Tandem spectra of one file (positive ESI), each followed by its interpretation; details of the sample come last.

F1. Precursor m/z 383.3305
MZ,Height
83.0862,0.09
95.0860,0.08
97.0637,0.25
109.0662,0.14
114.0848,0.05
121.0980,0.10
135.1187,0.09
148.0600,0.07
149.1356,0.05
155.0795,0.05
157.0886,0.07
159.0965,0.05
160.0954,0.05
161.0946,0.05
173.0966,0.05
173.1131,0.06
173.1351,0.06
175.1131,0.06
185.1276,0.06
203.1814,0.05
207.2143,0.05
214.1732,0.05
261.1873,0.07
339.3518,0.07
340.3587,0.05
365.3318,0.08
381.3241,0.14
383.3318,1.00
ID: Best ion formula, uncertain: C27H43O+. This scan alone may not settle the call. RT 8.9 min.

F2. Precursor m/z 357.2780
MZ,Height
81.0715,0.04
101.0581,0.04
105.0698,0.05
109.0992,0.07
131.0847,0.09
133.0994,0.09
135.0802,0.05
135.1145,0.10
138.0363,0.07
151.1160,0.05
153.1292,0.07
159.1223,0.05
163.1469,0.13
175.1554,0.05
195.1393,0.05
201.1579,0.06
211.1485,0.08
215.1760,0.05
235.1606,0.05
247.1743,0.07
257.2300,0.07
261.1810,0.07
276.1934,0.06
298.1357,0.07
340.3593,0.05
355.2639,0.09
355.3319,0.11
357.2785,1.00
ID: Best ion formula, uncertain: C24H37O2+. RT 8.9 min.

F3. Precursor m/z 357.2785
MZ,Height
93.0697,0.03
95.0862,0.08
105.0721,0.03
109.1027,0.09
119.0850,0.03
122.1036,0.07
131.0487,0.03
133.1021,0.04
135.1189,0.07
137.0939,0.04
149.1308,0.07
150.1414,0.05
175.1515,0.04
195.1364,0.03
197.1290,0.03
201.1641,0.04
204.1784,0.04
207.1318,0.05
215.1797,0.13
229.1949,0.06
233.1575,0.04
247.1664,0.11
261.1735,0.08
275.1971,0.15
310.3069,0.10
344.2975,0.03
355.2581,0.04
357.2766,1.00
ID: Best ion formula, uncertain: C24H37O2+. RT 8.9 min.

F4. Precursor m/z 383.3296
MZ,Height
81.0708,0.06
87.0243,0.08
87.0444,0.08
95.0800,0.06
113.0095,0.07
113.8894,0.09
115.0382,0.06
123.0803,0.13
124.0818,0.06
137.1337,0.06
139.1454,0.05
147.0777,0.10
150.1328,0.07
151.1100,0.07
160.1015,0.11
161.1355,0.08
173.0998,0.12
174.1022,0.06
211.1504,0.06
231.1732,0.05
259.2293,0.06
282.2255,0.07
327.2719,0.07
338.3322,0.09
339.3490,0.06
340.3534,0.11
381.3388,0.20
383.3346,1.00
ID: Low-mass fragments fit 123.0803 C8H11O+, 115.0382 C5H7O3+, 87.0444 C4H7O2+. RT 8.9 min.

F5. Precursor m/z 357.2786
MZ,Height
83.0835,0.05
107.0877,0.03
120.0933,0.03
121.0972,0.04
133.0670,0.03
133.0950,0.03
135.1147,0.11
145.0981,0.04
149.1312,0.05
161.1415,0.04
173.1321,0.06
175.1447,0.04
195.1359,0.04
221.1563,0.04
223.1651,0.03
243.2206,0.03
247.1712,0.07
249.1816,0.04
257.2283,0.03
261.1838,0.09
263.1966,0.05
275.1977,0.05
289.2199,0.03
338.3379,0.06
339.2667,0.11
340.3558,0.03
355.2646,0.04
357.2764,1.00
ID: Ion formula C24H37O2+; adduct and structure open. RT 8.9 min.

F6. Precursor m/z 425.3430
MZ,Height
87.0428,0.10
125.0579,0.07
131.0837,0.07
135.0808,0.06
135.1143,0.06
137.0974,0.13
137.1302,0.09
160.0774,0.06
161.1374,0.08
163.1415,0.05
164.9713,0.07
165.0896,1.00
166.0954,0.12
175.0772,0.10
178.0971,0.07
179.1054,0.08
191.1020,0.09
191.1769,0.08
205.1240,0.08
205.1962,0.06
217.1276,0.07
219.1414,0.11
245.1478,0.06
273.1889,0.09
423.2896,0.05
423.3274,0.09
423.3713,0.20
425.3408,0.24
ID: C29H45O2+; most likely C29H44O2 as [M+H]+. No structure assigned. Likely class: Prenol lipids. RT 8.9 min.
Fragment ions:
87.0428 C4H7O2+
135.0808 C9H11O+
165.0896 C10H13O2+
179.1054 C11H15O2+
425.3408 precursor
Ranked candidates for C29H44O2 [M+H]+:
alpha-Tocotrienol, CC(C)=CCCC(C)=CCCC(C)=CCCC1(C)CCc2c(C)c(O)c(C)c(C)c2O1 0.46
C=C(C)CCCC(C)=CCCC(C)=CCCC1(C)CCc2c(C)c(O)c(C)c(C)c2O1 0.09
CC(=CCCC(C)=CCCC1(C)CCc2c(C)c(O)c(C)c(C)c2O1)CC=CC(C)C 0.04
CC(C=CC=C(C)CCCC(C)C)=CCCC1(C)CCc2c(C)c(O)c(C)c(C)c2O1 0.04
none of these 0.37

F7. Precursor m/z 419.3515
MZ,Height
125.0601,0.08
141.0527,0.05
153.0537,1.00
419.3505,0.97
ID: C27H47O3+; most likely C27H46O3 as [M+H]+. No structure assigned. This scan alone may not settle the call. RT 9.0 min.
Fragment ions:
125.0601 C7H9O2+
153.0537 C8H9O3+
419.3505 precursor

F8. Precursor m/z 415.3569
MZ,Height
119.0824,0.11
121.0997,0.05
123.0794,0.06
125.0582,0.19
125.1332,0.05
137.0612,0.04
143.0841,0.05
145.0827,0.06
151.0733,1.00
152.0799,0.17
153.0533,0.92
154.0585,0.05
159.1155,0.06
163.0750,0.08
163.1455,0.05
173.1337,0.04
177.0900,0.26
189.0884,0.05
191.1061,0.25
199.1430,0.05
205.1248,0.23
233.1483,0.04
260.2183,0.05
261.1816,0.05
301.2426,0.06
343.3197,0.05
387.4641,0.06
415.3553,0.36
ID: Best ion formula, uncertain: C28H47O2+. This scan alone may not settle the call. Much of the strong signal is not assigned to this ion. RT 9.0 min.

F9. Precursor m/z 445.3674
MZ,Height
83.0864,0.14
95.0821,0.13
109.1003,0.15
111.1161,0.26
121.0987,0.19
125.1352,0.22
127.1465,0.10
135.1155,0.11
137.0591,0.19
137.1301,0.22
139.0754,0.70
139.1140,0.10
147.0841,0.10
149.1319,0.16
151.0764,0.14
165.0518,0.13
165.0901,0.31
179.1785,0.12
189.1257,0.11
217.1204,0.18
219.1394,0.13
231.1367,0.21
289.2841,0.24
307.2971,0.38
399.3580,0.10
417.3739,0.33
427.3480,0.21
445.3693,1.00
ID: Low-mass fragments fit 149.1319 C11H17+, 135.1155 C10H15+, 111.1161 C8H15+, 109.1003 C8H13+. RT 9.0 min.

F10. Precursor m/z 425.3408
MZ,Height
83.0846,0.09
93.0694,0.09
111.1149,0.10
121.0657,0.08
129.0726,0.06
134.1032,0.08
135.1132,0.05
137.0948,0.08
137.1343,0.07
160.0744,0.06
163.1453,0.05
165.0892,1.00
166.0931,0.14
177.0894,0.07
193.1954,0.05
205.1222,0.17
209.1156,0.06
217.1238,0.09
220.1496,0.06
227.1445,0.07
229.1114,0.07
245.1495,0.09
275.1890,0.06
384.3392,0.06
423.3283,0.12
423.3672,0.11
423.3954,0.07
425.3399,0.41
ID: C29H45O2+; most likely C29H44O2 as [M+H]+. No structure assigned. Much of the strong signal is not assigned to this ion. RT 9.0 min.

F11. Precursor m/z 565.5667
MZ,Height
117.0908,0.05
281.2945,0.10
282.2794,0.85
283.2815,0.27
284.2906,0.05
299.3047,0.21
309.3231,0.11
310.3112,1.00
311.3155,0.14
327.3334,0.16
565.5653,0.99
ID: Ion formula C36H73N2O2+; adduct and structure open. This scan alone may not settle the call. RT 9.0 min.

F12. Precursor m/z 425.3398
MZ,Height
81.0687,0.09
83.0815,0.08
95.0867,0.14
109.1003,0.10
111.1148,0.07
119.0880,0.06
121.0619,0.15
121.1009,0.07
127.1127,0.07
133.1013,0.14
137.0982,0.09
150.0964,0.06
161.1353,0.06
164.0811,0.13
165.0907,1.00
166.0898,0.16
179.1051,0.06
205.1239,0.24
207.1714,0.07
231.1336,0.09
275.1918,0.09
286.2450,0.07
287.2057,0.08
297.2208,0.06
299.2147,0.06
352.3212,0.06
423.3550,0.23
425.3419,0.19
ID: C29H45O2+; most likely C29H44O2 as [M+H]+. No structure assigned. Likely class: Prenol lipids. RT 9.0 min.
Fragment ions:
81.0687 C6H9+
109.1003 C8H13+
121.1009 C9H13+
133.1013 C10H13+
165.0907 C10H13O2+
179.1051 C11H15O2+
297.2208 C21H29O+ loss of C8H16O
425.3419 precursor
Ranked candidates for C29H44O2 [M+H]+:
alpha-Tocotrienol, CC(C)=CCCC(C)=CCCC(C)=CCCC1(C)CCc2c(C)c(O)c(C)c(C)c2O1 0.46
C=C(C)CCCC(C)=CCCC(C)=CCCC1(C)CCc2c(C)c(O)c(C)c(C)c2O1 0.12
CC(=CCCC(C)=CCCC1(C)CCc2c(C)c(O)c(C)c(C)c2O1)CC=CC(C)C 0.05
CC(C=CC=C(C)CCCC(C)C)=CCCC1(C)CCc2c(C)c(O)c(C)c(C)c2O1 0.04
none of these 0.33

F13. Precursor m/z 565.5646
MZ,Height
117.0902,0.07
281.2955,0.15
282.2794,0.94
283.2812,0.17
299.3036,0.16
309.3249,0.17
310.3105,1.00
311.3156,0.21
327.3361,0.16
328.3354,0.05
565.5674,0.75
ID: Likely N-[2-(hexadecanoylamino)ethyl]octadecanamide, CCCCCCCCCCCCCCCCCC(=O)NCCNC(=O)CCCCCCCCCCCCCCC or a close isomer (C36H72N2O2, [M+H]+). Likely class: Fatty Acyls. RT 9.0 min.
Fragment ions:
117.0902 C6H13O2+
281.2955 C18H37N2+
282.2794 C18H36NO+
299.3036 C18H39N2O+
309.3249 C20H41N2+
310.3105 C20H40NO+
327.3361 C20H43N2O+
565.5674 precursor
Ranked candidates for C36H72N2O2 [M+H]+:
N-[2-(hexadecanoylamino)ethyl]octadecanamide, CCCCCCCCCCCCCCCCCC(=O)NCCNC(=O)CCCCCCCCCCCCCCC 0.73
none of these 0.27

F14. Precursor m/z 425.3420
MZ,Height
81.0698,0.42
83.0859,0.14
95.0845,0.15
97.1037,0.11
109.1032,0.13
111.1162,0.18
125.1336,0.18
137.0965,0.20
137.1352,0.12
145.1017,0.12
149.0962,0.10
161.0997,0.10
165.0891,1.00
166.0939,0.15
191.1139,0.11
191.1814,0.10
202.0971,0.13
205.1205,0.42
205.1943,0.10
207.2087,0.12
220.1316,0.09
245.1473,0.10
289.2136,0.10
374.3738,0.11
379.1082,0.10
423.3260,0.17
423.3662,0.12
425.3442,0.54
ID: Low-mass fragments fit 149.0962 C10H13O+, 111.1162 C8H15+, 95.0845 C7H11+, 83.0859 C6H11+, 81.0698 C6H9+. RT 9.0 min.

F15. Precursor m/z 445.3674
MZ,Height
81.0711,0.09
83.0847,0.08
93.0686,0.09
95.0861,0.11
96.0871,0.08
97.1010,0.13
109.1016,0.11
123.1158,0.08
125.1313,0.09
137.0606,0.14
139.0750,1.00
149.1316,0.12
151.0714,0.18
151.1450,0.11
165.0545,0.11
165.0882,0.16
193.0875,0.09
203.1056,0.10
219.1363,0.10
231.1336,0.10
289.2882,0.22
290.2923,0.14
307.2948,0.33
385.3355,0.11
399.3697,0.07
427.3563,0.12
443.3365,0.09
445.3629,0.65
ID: Best ion formula, uncertain: C29H49O3+. RT 9.0 min.
Fragment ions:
83.0847 C6H11+
93.0686 C7H9+
95.0861 C7H11+
97.1010 C7H13+
109.1016 C8H13+
123.1158 C9H15+
125.1313 C9H17+
139.0750 C8H11O2+
149.1316 C11H17+
165.0545 C9H9O3+
203.1056 C13H15O2+
219.1363 C14H19O2+
289.2882 C21H37+ loss of C8H12O3
427.3563 C29H47O2+ loss of H2O
445.3629 precursor

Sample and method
Species: Homo sapiens
Mass spectrometer: maXis impact HD
Run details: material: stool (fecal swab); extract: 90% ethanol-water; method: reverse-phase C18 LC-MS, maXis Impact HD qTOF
Data set: American Gut Phase 1 - Metabolomics
Repository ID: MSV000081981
